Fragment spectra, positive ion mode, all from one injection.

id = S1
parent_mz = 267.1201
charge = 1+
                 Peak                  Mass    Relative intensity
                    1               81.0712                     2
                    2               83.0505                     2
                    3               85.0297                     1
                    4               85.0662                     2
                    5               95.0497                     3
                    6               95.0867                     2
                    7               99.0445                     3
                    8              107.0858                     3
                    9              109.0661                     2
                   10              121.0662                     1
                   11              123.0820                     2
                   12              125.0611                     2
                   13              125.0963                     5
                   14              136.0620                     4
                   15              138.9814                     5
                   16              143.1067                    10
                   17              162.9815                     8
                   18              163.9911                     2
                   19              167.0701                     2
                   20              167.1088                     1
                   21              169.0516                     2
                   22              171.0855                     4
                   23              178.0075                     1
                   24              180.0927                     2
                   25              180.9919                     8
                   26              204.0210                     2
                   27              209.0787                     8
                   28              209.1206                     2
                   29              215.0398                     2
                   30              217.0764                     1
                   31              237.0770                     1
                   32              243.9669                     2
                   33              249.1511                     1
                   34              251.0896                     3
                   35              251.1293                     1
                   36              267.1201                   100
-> Likely formula C12H20O5 ([M+Na]+, ion C12H20NaO5+). Retention time: 0.9 min.

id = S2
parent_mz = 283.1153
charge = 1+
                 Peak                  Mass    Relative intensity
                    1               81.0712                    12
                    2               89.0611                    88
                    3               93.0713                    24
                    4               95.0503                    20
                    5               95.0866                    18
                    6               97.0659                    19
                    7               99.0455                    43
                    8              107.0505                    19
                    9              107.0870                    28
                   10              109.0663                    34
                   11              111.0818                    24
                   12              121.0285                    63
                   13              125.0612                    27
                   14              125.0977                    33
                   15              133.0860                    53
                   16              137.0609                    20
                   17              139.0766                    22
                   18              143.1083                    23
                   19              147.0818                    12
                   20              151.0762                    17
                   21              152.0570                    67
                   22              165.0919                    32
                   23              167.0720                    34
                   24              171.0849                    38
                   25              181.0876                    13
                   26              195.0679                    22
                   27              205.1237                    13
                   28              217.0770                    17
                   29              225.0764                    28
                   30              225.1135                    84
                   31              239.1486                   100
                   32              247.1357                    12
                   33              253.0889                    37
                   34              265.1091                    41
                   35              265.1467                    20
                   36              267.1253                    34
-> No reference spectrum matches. No formula scored well. Retention time: 0.9 min.

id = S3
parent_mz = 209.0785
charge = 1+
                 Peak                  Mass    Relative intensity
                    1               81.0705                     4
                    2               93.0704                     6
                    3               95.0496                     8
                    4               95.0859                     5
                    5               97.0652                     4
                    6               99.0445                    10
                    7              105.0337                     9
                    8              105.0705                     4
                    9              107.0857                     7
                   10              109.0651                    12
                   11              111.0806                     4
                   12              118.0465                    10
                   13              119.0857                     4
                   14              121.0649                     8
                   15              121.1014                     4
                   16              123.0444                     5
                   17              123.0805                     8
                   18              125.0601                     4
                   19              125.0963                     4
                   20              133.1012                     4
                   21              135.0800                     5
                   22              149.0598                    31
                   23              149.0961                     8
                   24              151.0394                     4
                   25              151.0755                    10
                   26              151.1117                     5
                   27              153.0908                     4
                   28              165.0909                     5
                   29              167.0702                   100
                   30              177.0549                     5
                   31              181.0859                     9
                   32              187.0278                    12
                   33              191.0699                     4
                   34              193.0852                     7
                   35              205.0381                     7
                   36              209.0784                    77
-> Likely formula C9H14O4 ([M+Na]+, ion C9H14NaO4+). Another ion of the same compound would help confirm this. Estimated probability 0.87. Retention time: 0.9 min.
Peak assignments: 81.0705 C6H9+ (C3H5NaO4 lost); 93.0704 C7H9+ (C2H5NaO4 lost); 95.0496 C6H7O+ (C3H7NaO3 lost); 95.0859 C7H11+ (C2H3NaO4 lost); 97.0652 C6H9O+ (C3H5NaO3 lost); 99.0445 C5H7O2+ (C4H7NaO2 lost); 105.0337 C7H5O+ (C2H9NaO3 lost); 105.0705 C8H9+ (CH5NaO4 lost); 107.0857 C8H11+ (CH3NaO4 lost); 109.0651 C7H9O+ (C2H5NaO3 lost); 111.0806 C7H11O+ (C2H3NaO3 lost); 121.0649 C8H9O+ (CH5NaO3 lost); 123.0444 C7H7O2+ (C2H7NaO2 lost); 125.0601 C7H9O2+ (C2H5NaO2 lost); 149.0598 C9H9O2+ (H5NaO2 lost); 151.0755 C9H11O2+ (H3NaO2 lost); 167.0702 C9H11O3+ (H3NaO lost); 209.0784 C9H14NaO4+ precursor

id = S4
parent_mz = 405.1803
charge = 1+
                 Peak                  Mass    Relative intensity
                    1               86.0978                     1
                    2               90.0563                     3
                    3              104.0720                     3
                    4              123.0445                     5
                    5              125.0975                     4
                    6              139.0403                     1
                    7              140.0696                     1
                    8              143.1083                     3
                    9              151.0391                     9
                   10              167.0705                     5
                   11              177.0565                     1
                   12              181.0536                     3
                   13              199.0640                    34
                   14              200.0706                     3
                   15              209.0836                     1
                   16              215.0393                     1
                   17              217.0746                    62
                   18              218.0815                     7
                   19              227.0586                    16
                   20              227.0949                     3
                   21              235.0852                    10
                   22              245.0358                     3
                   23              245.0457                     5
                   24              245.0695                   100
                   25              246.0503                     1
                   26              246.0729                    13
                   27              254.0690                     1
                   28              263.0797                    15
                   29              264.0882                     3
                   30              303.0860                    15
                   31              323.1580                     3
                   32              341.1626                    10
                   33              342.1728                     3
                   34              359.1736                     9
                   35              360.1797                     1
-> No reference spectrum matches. Formula candidates: C16H29N4O6S+ (score 0.11, explains 84%). Retention time: 0.9 min.

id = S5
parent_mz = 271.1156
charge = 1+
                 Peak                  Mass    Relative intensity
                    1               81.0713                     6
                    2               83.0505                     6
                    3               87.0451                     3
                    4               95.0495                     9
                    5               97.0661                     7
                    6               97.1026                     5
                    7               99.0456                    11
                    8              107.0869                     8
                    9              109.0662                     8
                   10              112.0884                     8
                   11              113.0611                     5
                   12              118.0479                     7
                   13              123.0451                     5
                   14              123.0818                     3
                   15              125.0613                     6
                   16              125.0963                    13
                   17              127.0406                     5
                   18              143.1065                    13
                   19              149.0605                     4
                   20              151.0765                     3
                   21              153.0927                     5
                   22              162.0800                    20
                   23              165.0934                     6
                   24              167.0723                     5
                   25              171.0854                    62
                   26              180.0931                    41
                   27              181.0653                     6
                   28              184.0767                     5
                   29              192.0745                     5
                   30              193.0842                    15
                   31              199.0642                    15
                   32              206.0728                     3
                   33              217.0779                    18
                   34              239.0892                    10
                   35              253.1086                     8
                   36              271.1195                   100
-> Reads as inorganic or metal-containing ion. This scan alone may not settle the call. Estimated probability 0.61. Retention time: 0.9 min.

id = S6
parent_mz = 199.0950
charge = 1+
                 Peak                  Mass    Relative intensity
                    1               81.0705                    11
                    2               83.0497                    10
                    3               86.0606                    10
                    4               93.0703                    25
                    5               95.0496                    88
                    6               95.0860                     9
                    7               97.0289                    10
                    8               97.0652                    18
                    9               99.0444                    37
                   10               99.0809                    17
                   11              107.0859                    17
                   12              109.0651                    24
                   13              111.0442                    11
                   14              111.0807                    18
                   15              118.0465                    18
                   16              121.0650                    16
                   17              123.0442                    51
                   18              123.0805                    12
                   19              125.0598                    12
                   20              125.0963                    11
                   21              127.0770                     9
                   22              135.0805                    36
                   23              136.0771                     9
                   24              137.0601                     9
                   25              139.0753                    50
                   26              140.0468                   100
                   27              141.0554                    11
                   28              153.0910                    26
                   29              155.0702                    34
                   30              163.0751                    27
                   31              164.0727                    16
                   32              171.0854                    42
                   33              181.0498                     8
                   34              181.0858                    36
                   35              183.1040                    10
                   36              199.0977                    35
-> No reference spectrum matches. No formula scored well. Neutral losses: H2O to 181.0858, 2 H2O to 163.0751, C2H4O2 to 139.0753. Small ions: 141.0554 C7H9O3+, 125.0598 C7H9O2+, 123.0442 C7H7O2+, 121.0650 C8H9O+, 111.0807 C7H11O+, 111.0442 C6H7O2+, 109.0651 C7H9O+, 107.0859 C8H11+, 99.0809 C6H11O+, 99.0444 C5H7O2+, 97.0652 C6H9O+, 97.0289 C5H5O2+, 95.0860 C7H11+, 95.0496 C6H7O+, 93.0703 C7H9+. Retention time: 0.9 min.

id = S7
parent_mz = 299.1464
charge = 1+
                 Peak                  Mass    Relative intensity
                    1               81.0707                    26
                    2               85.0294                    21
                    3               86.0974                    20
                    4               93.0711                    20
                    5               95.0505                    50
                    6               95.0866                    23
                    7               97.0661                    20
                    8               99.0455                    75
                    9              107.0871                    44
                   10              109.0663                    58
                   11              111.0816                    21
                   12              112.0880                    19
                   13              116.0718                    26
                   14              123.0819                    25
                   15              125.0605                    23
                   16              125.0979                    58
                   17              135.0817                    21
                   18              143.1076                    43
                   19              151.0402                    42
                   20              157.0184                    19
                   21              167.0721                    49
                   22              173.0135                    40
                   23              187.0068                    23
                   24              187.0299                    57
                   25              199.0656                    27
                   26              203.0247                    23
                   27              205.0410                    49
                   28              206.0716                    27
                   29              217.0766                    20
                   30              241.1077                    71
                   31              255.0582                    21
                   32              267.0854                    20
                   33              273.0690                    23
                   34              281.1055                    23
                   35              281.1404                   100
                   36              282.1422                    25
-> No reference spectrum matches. No formula scored well. Small ions: 143.1076 C8H15O2+, 81.0707 C6H9+. Retention time: 0.9 min.

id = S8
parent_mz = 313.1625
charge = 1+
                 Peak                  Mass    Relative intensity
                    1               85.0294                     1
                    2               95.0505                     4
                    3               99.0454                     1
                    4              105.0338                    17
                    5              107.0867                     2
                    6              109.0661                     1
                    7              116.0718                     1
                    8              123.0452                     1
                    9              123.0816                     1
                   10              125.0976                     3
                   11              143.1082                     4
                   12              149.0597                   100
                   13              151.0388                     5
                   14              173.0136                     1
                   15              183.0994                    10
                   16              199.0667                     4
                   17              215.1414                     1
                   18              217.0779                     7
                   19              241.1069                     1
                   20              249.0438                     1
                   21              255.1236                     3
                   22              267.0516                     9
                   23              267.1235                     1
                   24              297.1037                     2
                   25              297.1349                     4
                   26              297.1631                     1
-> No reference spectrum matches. Formula candidates: C16H25O6+ (score 0.18, explains 46%). Retention time: 0.9 min.

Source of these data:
Source given for the study: drinking fountain
Instrument: Q Exactive
Preparation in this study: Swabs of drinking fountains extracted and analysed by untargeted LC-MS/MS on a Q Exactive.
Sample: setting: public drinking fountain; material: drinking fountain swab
Project: Wide MS Course Human Habitat Group 5
